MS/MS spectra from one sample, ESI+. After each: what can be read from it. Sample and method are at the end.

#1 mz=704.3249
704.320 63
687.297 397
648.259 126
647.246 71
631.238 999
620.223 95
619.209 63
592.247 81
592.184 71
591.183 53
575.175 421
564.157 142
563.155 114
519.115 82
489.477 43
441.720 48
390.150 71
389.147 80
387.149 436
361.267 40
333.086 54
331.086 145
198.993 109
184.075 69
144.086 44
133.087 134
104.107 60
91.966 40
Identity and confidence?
Mass differences fit NH3 to 687.297. Fragments with one fitting formula: 133.087 C6H13O3+, 104.107 C5H14NO+. No confident formula. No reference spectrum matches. It comes off at 9.8 min.

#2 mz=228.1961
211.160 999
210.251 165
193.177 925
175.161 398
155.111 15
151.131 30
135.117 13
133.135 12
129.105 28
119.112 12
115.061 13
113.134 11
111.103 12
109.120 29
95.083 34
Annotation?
Ion formula probably C13H26NO2+. Much of the strong signal is not assigned to this ion. It comes off at 10.2 min.

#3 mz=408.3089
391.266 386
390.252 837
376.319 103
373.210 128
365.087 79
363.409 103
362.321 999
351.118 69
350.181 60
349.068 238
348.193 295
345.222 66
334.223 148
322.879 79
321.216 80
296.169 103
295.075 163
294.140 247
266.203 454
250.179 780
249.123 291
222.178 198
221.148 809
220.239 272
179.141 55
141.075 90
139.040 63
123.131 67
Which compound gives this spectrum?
Ion formula probably C22H43NNaO4+. A better scan would help confirm this. Much of the strong signal is not assigned to this ion. It comes off at 10.2 min.

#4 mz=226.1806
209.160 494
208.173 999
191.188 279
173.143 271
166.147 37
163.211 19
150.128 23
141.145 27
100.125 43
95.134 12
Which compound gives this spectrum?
Ion formula C13H24NO2+; adduct and structure open. A better scan would help confirm this. Much of the strong signal is not assigned to this ion. It comes off at 10.2 min.

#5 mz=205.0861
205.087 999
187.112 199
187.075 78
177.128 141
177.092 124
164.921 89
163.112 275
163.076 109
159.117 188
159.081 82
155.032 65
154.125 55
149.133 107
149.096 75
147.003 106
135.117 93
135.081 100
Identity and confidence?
Ion formula probably C12H13O3+. A better scan would help confirm this. It comes off at 10.3 min.

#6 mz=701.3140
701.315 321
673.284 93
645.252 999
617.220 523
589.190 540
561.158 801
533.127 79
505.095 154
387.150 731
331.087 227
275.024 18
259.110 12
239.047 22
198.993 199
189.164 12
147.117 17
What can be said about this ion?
Mass differences fit C4H8 to 645.252. Candidate ion formulas, none certain: C35H50NaO13+ (score 0.51, explains 93%). The first would be C35H50O13 as [M+Na]+. Under C35H50NaO13+: main product ions: 673.284 C33H46NaO13+, 645.252 C31H42NaO13+, 617.220 C29H38NaO13+, 589.190 C27H34NaO13+, 561.158 C25H30NaO13+, 533.127 C23H26NaO13+, 505.095 C21H22NaO13+, 387.150 C14H27O12+, 331.087 C10H19O12+. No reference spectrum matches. It comes off at 10.4 min.

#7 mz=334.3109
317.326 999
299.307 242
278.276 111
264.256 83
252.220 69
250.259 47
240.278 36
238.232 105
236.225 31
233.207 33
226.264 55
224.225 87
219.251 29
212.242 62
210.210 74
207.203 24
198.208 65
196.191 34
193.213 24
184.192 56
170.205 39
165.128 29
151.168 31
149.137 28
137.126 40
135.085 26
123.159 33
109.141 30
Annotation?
Ion formula probably C22H40NO+. A better scan would help confirm this. Much of the strong signal is not assigned to this ion. It comes off at 10.5 min.

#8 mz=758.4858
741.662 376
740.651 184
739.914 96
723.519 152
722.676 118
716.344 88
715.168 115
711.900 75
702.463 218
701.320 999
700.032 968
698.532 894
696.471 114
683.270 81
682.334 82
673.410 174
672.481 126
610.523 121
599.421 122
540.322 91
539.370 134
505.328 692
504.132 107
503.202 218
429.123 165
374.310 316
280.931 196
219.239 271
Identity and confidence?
Ion formula probably C44H64N5O6+. This ion alone may not settle the call. It comes off at 10.5 min.

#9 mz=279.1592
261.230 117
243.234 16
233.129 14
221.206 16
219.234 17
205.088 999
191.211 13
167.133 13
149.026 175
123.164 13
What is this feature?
Ion formula probably C16H23O4+. It comes off at 10.6 min.

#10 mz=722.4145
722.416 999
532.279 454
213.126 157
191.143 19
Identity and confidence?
[M+Na]+ of C42H57N3O6; best candidate, uncertain: Antioxidant TH-1790, Cc1cc(C(C)(C)C)c(O)c(C)c1Cn1c(=O)n(Cc2c(C)cc(C(C)(C)C)c(O)c2C)c(=O)n(Cc2c(C)cc(C(C)(C)C)c(O)c2C)c1=O. It comes off at 10.6 min.
Chance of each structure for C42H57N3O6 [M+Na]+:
57% Antioxidant TH-1790, Cc1cc(C(C)(C)C)c(O)c(C)c1Cn1c(=O)n(Cc2c(C)cc(C(C)(C)C)c(O)c2C)c(=O)n(Cc2c(C)cc(C(C)(C)C)c(O)c2C)c1=O
4% CCc1cc(Cn2c(=O)n(Cc3cc(CC)c(O)c(C(C)(C)C)c3)c(=O)n(Cc3cc(CC)c(O)c(C(C)(C)C)c3)c2=O)cc(C(C)(C)C)c1O
4% CC(C)c1cc(Cn2c(=O)n(Cc3cc(C(C)C)c(O)c(C(C)C)c3)c(=O)n(Cc3cc(C(C)C)c(O)c(C(C)C)c3)c2=O)cc(C(C)C)c1O
35% none of these
Fragment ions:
191.143 C13H19O+
213.126 C13H18NaO+
532.279 C29H39N3NaO5+
722.416 precursor

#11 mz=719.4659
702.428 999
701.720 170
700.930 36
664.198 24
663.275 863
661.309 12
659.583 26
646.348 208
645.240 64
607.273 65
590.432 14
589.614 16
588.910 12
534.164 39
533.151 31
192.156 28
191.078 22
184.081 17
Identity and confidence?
Ion formula probably C42H61N4O6+. The selected precursor is its M+2 isotope peak. It comes off at 10.7 min.

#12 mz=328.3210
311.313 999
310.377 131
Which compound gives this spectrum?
Ion formula C20H42NO2+; adduct and structure open. Much of the strong signal is not assigned to this ion. It comes off at 10.7 min.

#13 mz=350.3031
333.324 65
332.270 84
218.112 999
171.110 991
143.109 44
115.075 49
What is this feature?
Ion formula C20H41NNaO2+; adduct and structure open. This ion alone may not settle the call. It comes off at 10.8 min.

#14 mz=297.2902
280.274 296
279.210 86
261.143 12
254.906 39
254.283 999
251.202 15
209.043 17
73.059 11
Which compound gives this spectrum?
Ion formula probably C18H37N2O+. It comes off at 10.8 min.

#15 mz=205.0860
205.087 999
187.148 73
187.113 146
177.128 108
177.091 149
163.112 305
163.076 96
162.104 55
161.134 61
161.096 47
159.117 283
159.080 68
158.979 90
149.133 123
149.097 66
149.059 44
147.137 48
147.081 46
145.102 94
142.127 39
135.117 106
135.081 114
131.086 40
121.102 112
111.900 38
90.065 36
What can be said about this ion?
Ion formula probably C12H13O3+. A better scan would help confirm this. It comes off at 10.9 min.

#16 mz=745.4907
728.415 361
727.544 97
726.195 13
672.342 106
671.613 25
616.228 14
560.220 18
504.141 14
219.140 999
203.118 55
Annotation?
Ion formula probably C44H65N4O6+. This ion alone may not settle the call. It comes off at 11.0 min.

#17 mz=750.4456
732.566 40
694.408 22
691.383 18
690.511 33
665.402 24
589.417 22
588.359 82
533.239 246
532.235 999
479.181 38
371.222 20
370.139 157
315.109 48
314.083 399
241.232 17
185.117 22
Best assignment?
Ion C44H61N3NaO6+, likely [M+Na]+ of C44H61N3O6; structure open. A better scan would help confirm this. It comes off at 11.1 min.
Chance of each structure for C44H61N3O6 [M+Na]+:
17% CC(C)(C)c1cc(Cn2c(=O)n(Cc3cc(C(C)(C)C)c(O)c(C(C)(C)C)c3)c(=O)n(Cc3cc(C(C)(C)C)c(O)c(C(C)(C)C)c3)c2=O)ccc1O
83% none of these

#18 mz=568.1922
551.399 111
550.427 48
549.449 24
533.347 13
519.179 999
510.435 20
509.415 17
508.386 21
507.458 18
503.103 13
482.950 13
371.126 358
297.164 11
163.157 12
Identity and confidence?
Likely siloxane background ion. A better scan would help confirm this. It comes off at 11.1 min.

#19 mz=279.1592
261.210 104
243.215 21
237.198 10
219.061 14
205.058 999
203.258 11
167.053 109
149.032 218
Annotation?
Ion formula probably C16H23O4+. A better scan would help confirm this. Much of the strong signal is not assigned to this ion. It comes off at 11.1 min.

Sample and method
Species: Homo sapiens
MS platform: LTQ Velos ETD
Clinical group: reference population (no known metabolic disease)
Method: lipidomics LC-MS/MS positive mode
Material: cerebrospinal fluid
Dataset: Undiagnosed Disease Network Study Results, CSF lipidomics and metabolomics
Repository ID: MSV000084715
